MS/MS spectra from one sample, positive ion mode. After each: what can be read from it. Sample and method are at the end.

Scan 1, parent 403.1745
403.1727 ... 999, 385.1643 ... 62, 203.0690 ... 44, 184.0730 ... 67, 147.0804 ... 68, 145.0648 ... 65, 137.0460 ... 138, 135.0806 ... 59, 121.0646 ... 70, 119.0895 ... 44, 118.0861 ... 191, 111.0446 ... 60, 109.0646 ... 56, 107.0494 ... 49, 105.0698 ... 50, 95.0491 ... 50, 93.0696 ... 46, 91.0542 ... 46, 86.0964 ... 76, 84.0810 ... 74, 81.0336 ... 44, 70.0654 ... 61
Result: Neutral losses: H2O to 385.1643. Low-mass fragments fit 137.0460 C5H5N4O+, 121.0646 C8H9O+, 118.0861 C5H12NO2+, 109.0646 C7H9O+, 107.0494 C7H7O+, 105.0698 C8H9+, 95.0491 C6H7O+, 93.0696 C7H9+, 91.0542 C7H7+, 86.0964 C5H12N+, 84.0810 C5H10N+, 81.0336 C5H5O+, 70.0654 C4H8N+. Commonly read as 91.0542 (benzyl or tropylium), 84.0810 (lysine or pipecolate immonium), 70.0654 (proline immonium), though other structures fit. No confident formula. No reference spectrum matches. tR 162 s.

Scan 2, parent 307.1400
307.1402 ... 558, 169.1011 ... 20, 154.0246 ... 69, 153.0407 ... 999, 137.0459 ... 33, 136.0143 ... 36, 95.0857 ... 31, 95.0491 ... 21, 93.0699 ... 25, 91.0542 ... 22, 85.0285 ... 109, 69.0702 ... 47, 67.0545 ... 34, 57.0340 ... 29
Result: Formula candidates: C14H19N4O4+, score 0.72. Top candidate: [M+H]+ of C14H18N4O4. If C14H19N4O4+: peaks explained: 154.0246 C5H4N3O3+, 153.0407 C5H5N4O2+, 85.0285 C4H5O2+, 69.0702 C5H9+. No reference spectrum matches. tR 169 s.

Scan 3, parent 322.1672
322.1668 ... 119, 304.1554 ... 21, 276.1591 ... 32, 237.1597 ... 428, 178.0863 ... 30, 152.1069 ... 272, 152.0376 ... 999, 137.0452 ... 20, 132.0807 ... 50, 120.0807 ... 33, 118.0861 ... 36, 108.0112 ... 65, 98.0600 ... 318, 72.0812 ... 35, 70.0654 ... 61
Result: Low-mass fragments fit 152.1069 C9H14NO+, 132.0807 C9H10N+, 98.0600 C5H8NO+, 70.0654 C4H8N+. No confident formula. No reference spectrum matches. tR 150 s.

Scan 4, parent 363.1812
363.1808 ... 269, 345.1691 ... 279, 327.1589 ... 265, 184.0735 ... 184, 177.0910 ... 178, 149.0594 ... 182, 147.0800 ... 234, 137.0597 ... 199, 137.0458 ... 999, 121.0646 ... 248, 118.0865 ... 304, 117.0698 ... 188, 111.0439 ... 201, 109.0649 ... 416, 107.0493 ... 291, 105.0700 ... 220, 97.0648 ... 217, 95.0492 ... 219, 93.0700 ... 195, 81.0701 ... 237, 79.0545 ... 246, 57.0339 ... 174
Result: Neutral losses: 2 H2O to 327.1589. Low-mass fragments fit 147.0800 C10H11O+, 137.0597 C8H9O2+, 137.0458 C5H5N4O+, 121.0646 C8H9O+, 118.0865 C5H12NO2+, 117.0698 C9H9+, 111.0439 C6H7O2+, 109.0649 C7H9O+, 107.0493 C7H7O+, 105.0700 C8H9+, 97.0648 C6H9O+, 95.0492 C6H7O+, 93.0700 C7H9+, 81.0701 C6H9+, 79.0545 C6H7+, 57.0339 C3H5O+. Formula candidates: C21H23N4O2+, score 0.31. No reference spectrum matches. tR 165 s.

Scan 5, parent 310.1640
310.1637 ... 999 precursor, 292.1863 ... 25, 292.1541 ... 503 C16H22NO4+ loss of H2O, 278.1760 ... 62, 264.1594 ... 96 C15H22NO3+ loss of CH2O2, 248.1637 ... 77 C15H22NO2+ loss of CH2O3, 200.1072 ... 28 C13H14NO+ loss of C3H10O4, 196.0943 ... 251, 195.0863 ... 102, 144.1018 ... 36 C7H14NO2+ loss of C9H10O3, 137.0456 ... 77, 135.0804 ... 28, 128.0702 ... 29 C6H10NO2+ loss of C10H14O3, 120.0807 ... 34 C8H10N+ loss of C8H14O5, 118.0864 ... 59 C5H12NO2+ loss of C11H12O3, 98.0599 ... 101 C5H8NO+, 94.0646 ... 30 C6H8N+, 86.0962 ... 29 C5H12N+, 84.0808 ... 35 C5H10N+, 70.0654 ... 61 C4H8N+, 67.0544 ... 22 C5H7+, 58.0655 ... 30 C3H8N+
Result: Tentative composition C16H24NO5+. This scan alone may not settle the call. Confidence 0.54. tR 158 s.

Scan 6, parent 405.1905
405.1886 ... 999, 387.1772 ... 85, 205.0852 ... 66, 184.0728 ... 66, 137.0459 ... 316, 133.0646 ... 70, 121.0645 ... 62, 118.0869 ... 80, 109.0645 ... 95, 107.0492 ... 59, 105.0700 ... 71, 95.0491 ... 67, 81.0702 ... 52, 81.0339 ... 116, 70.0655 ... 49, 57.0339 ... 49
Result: Low-mass fragments fit 137.0459 C5H5N4O+, 121.0645 C8H9O+, 109.0645 C7H9O+, 107.0492 C7H7O+, 105.0700 C8H9+, 95.0491 C6H7O+, 81.0702 C6H9+, 81.0339 C5H5O+, 70.0655 C4H8N+, 57.0339 C3H5O+. Commonly read as 70.0655 (proline immonium), though other structures fit. No confident formula. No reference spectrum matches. tR 149 s.

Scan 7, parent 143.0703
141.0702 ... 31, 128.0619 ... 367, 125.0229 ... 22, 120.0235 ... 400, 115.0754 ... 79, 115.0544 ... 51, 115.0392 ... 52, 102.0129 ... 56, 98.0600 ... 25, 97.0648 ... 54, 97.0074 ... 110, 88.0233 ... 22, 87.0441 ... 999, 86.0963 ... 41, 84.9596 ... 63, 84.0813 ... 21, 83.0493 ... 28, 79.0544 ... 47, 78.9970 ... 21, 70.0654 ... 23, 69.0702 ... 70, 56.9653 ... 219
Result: Likely formula C7H10O3 ([M+H]+, ion C7H11O3+). tR 148 s.

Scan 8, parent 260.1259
260.1257 ... 114 precursor, 216.1360 ... 657 C12H19NNaO+ loss of CO2, 201.1119 ... 222 C11H16NNaO+•, 99.0804 ... 91 C6H11O+ loss of C7H8NNaO2, 85.0285 ... 999 C4H5O2+ loss of C9H14NNaO, 71.0858 ... 25, 60.0812 ... 88 C3H10N+, 57.0704 ... 23
Result: Tentative composition C13H19NNaO3+. Confidence 0.55. tR 155 s.

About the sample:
Source given for the study: environmental samples
MS platform: Q Exactive
Method: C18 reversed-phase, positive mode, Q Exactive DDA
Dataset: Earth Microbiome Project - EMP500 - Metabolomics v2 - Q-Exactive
